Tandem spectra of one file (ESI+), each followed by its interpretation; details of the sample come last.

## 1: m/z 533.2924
m=79.0576 i=44
m=81.0731 i=26
m=85.0628 i=33
m=107.0832 i=22
m=117.0712 i=25
m=131.0877 i=40
m=132.0885 i=21
m=145.0984 i=48
m=171.1357 i=42
m=173.1327 i=190 (C13H17+)
m=231.0800 i=22 (C17H11O+)
m=231.1742 i=86 (C16H23O+)
m=232.1820 i=26 (C16H24O+•)
m=233.1536 i=40 (C15H21O2+)
m=305.1584 i=22 (C14H25O7+)
m=475.2870 i=74
m=531.3157 i=23
m=533.2933 i=1000 (precursor)
Result: Ion C24H46NaO11+, likely [M+Na]+ of C24H46O11; structure open. This scan alone may not settle the call. (p = 0.84). tR 3.3 min.
Structure candidates for C24H46O11 [M+Na]+, most likely first: CCCCCCCC(=O)OCCOCCOCCOCCOCCOCCOCCOCC(=O)O 34%; CCCCC(CC)C(=O)OCCOCCOCCOCCOCCOCCOCCOCC(=O)O 22%; something else 44%

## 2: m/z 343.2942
m=81.0693 i=47 (C6H9+)
m=123.1185 i=41
m=183.1734 i=78 (C12H23O+)
m=240.2316 i=1000 (C15H30NO+)
m=241.2352 i=106
m=341.2886 i=54
Result: The ion is C19H39N2O3+. This scan alone may not settle the call. (p = 0.98). tR 3.3 min.

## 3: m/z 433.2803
m=133.0659 i=246
m=137.0457 i=1000 (C5H5N4O+)
m=138.0492 i=45
m=415.2719 i=266
m=431.2647 i=114
m=433.2831 i=410 (precursor)
Result: Ion formula probably C23H37N4O4+. This scan alone may not settle the call. (p = 0.79). tR 3.3 min.

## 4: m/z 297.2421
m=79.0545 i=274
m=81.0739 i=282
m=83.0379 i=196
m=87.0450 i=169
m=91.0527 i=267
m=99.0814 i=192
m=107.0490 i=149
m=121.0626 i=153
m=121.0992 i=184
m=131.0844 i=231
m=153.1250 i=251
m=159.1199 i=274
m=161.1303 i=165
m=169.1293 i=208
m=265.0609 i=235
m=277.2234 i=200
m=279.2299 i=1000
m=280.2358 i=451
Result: The ion is C18H33O3+. Much of the strong signal is not assigned to this ion. tR 3.3 min.

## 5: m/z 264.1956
m=95.0471 i=46
m=103.0524 i=73
m=109.0667 i=67
m=121.0647 i=1000 (C8H9O+)
m=122.0653 i=106
m=124.0998 i=46
m=127.1097 i=226
m=138.0915 i=459 (C8H12NO+)
m=139.0925 i=52
m=264.1968 i=356 (precursor)
Result: Ion formula probably C16H26NO2+. Another ion of the same compound would help confirm this. (p = 0.80). tR 3.3 min.

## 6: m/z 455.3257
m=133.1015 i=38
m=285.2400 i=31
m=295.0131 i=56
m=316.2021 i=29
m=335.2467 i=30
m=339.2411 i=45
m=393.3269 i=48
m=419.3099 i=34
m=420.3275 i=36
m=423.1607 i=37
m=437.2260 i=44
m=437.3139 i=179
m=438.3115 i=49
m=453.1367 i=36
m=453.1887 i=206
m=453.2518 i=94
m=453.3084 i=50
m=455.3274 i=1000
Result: Ion formula probably C28H43N2O3+. This scan alone may not settle the call. tR 3.3 min.

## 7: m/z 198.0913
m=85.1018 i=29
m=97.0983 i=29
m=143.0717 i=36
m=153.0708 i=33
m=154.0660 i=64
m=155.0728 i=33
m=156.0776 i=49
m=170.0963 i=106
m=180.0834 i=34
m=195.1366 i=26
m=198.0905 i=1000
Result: Ion C13H12NO+, likely [M+H]+ of C13H11NO; structure open. tR 3.4 min.

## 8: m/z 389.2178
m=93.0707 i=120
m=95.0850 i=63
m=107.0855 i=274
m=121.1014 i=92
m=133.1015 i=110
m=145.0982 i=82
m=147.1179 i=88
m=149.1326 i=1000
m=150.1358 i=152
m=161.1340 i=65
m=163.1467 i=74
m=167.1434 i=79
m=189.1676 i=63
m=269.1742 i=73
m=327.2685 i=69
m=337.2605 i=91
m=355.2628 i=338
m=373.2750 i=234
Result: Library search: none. No confident formula. Small ions: 107.0855 C8H11+, 95.0850 C7H11+. tR 3.4 min.

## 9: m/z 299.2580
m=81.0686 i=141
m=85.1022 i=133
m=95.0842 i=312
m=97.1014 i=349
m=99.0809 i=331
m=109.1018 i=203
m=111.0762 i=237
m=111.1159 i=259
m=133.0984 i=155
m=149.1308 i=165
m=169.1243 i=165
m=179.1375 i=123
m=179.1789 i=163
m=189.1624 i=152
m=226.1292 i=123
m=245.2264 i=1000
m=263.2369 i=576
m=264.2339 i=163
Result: The ion is C18H35O3+. tR 3.4 min.

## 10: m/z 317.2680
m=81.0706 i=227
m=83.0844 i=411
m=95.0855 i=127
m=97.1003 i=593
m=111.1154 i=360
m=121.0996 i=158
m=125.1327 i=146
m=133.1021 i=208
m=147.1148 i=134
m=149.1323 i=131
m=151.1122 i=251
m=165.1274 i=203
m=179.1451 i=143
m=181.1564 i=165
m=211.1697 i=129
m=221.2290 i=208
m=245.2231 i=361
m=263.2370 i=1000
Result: The ion is C18H37O4+. Another ion of the same compound would help confirm this. tR 3.5 min.

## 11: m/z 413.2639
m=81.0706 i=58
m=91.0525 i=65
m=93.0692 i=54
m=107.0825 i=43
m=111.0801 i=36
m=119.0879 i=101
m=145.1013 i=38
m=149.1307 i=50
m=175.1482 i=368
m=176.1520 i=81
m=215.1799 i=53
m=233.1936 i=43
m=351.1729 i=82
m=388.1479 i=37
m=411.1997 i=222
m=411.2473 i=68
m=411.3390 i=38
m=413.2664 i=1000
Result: Ion formula probably C24H38NaO4+. Another ion of the same compound would help confirm this. tR 3.5 min.

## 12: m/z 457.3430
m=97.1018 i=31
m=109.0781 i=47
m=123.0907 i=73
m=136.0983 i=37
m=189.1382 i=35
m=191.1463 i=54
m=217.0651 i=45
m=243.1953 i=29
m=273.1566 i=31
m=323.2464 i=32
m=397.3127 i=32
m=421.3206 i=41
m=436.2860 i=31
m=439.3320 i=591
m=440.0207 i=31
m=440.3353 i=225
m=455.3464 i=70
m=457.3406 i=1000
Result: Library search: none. No confident formula. Losses from the precursor: H2O to 439.3320. Small ions: 123.0907 C7H11N2+. tR 3.5 min.

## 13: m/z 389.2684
m=145.1002 i=158 (C11H13+)
m=147.1170 i=79 (C11H15+)
m=149.1325 i=92 (C11H17+)
m=157.0996 i=66 (C12H13+)
m=175.0748 i=123 (C11H11O2+)
m=199.1480 i=58 (C15H19+)
m=223.1458 i=60
m=308.2500 i=62
m=325.2535 i=518
m=326.2581 i=105
m=335.2366 i=95 (C24H31O+)
m=353.2471 i=218 (C24H33O2+)
m=354.2524 i=59
m=355.2571 i=93
m=371.2566 i=1000 (C24H35O3+)
m=372.2620 i=179
m=387.1427 i=60
m=387.2574 i=64
Result: Tentatively 3,12-Diketocholanic acid, CC(CCC(=O)O)C1CCC2C3CCC4CC(=O)CCC4(C)C3CC(=O)C12C or a related isomer (C24H36O4, [M+H]+). (p = 0.50). tR 3.5 min.
Structure candidates for C24H36O4 [M+H]+, most likely first: 3,12-Diketocholanic acid, CC(CCC(=O)O)C1CCC2C3CCC4CC(=O)CCC4(C)C3CC(=O)C12C 32%; 7,12-Dioxo-5beta-cholan-24-oic acid, CC(CCC(=O)O)C1CCC2C3C(=O)CC4CCCCC4(C)C3CC(=O)C12C 5%; something else 63%

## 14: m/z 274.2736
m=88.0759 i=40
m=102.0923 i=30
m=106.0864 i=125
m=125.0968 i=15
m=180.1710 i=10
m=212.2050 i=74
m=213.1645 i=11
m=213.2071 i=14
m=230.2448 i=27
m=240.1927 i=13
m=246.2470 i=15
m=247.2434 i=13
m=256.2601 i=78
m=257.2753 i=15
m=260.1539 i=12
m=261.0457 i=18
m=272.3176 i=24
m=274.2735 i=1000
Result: [M+H]+ of C16H35NO2; probably Lauryldiethanolamine, CCCCCCCCCCCCN(CCO)CCO or a near isomer. tR 3.6 min.

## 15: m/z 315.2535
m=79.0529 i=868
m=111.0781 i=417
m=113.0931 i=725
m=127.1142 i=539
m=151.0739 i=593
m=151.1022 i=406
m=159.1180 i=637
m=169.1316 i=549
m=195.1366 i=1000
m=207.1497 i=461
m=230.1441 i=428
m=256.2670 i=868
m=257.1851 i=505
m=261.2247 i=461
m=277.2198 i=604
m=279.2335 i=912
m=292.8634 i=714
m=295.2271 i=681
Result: The ion is C18H35O4+. This scan alone may not settle the call. Much of the strong signal is not assigned to this ion. tR 3.6 min.

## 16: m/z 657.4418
m=89.0591 i=112 (C4H9O2+ (piece *CCOCCO))
m=133.0854 i=96 (C6H13O3+ (piece *CCOCCOCCO))
m=177.1113 i=42 (C8H17O4+ (piece *CCOCCOCCOCCO))
m=199.1686 i=1000 (C12H23O2+ (piece *CCOC(=O)CCCCCCCCC))
m=200.1719 i=124
Result: Likely CCCCCCCCCC(=O)OCCOCCOCCOCCOCCOCCOCCOCCOCCOCCOCCO (C32H64O13, [M+H]+). (p = 0.73). tR 3.7 min.
Structure candidates for C32H64O13 [M+H]+, most likely first: CCCCCCCCCC(=O)OCCOCCOCCOCCOCCOCCOCCOCCOCCOCCOCCO 73%; something else 27%

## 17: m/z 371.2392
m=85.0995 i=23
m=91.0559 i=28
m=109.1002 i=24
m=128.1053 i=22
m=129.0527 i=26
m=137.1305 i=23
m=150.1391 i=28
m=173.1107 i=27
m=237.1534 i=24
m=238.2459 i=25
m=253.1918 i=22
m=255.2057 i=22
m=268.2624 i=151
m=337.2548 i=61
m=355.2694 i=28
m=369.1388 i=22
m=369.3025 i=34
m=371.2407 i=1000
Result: Ion formula probably C18H36NaO6+. Another ion of the same compound would help confirm this. tR 3.8 min.

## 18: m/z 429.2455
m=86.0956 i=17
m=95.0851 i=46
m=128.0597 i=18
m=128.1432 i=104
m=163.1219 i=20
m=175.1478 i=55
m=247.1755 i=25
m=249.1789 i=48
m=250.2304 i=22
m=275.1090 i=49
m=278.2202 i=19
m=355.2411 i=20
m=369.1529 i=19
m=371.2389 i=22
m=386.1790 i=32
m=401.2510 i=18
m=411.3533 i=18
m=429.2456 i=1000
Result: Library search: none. No confident formula. Small ions: 163.1219 C10H15N2+, 128.1432 C8H18N+, 95.0851 C7H11+, 86.0956 C5H12N+. tR 3.8 min.

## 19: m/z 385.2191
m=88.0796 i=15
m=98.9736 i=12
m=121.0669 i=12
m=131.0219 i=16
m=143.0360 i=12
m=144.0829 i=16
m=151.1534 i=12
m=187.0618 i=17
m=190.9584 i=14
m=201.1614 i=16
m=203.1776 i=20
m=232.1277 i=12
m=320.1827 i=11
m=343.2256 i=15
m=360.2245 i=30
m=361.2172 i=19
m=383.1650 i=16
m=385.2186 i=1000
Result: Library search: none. No confident formula. tR 3.8 min.

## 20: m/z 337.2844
m=85.1076 i=18
m=89.0602 i=15
m=109.0793 i=23
m=123.0934 i=35
m=141.0889 i=14
m=157.1251 i=19
m=165.1035 i=25
m=199.0710 i=15
m=199.1668 i=26
m=200.1822 i=15
m=209.1246 i=19
m=251.2474 i=246 (C16H31N2+)
m=252.2529 i=51
m=264.1212 i=16
m=295.1187 i=18
m=335.1806 i=17
m=335.2265 i=32
m=337.2842 i=1000 (precursor)
Result: Ion C20H37N2O2+, likely [M+H]+ of C20H36N2O2; structure open. (p = 0.71). tR 3.8 min.
Structure candidates for C20H36N2O2 [M+H]+, most likely first: 3-(2-decyl-3-propylimidazol-1-ium-1-yl)-2-methylpropanoate, CCCCCCCCCCc1n(CCC)cc[n+]1CC(C)C(=O)[O-] 4%; CCCCCCCCCc1n(CCCC)cc[n+]1CC(C)C(=O)[O-] 3%; 4-(3-ethyl-2-undecylimidazol-1-ium-1-yl)butanoic acid, CCCCCCCCCCCc1n(CC)cc[n+]1CCCC(=O)[O-] 3%; something else 90%

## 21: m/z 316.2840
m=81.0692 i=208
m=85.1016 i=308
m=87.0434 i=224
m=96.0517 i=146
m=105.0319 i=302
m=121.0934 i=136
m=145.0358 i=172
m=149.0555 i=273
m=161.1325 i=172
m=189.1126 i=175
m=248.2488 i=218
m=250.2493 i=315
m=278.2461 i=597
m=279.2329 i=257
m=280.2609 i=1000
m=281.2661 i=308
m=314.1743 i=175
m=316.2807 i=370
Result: Ion formula probably C18H38NO3+. tR 3.9 min.

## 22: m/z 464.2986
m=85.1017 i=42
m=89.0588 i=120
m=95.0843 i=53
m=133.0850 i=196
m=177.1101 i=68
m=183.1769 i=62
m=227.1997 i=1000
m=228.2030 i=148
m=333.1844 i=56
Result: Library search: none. No confident formula. Small ions: 133.0850 C6H13O3+, 89.0588 C4H9O2+. tR 4.1 min.

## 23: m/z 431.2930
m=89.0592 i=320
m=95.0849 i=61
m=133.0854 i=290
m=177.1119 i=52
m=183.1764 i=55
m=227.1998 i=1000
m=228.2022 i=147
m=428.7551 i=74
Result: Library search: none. No confident formula. Small ions: 133.0854 C6H13O3+, 95.0849 C7H11+, 89.0592 C4H9O2+. tR 4.1 min.

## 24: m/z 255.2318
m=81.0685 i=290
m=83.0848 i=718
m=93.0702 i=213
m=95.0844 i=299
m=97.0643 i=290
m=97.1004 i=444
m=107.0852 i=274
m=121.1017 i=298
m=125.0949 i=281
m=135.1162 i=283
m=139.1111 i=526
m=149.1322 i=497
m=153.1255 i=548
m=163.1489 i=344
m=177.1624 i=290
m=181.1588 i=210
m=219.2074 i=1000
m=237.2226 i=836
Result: The ion is C16H31O2+. tR 4.2 min.

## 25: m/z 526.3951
m=227.1999 i=1000 (C14H27O2+)
m=228.2041 i=146
m=509.3701 i=44
Result: [M+NH4]+ of C26H52O9; probably CCCCCCCCCCCC(=O)OCCOCCOCCOCCOCCOCCOCCO or a near isomer. (p = 0.73). tR 4.3 min.
Structure candidates for C26H52O9 [M+NH4]+, most likely first: CCCCCCCCCCCC(=O)OCCOCCOCCOCCOCCOCCOCCO 73%; something else 27%

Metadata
Species: Homo sapiens
Acquired on: maXis
Material: feces (swab extract)
Extract: 90% ethanol
Study: AMG 500 09202016
Accession: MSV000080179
